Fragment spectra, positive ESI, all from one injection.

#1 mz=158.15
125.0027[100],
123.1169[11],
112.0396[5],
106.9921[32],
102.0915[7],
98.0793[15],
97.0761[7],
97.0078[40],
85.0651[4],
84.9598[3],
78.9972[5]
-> No confident match or formula. Observed at 0.9 min.

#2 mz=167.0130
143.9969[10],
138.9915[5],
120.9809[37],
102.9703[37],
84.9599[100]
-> Likely inorganic or metal-containing ion. Observed at 0.7 min.

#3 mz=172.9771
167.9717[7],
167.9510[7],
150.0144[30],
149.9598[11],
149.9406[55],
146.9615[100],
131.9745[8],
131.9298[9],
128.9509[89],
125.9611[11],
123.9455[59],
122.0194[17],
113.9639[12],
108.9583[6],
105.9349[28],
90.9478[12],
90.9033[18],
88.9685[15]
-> Likely inorganic or metal-containing ion. Observed at 0.8 min.

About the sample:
Source given for the study: environmental samples
Mass spectrometer: Q Exactive
Study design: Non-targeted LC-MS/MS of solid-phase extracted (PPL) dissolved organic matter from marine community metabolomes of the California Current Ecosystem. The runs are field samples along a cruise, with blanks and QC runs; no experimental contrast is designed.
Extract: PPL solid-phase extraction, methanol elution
Material: seawater dissolved organic matter
Method: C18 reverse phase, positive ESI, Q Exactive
Project: Marine Environmental Metabolomics CCE 2017
MassIVE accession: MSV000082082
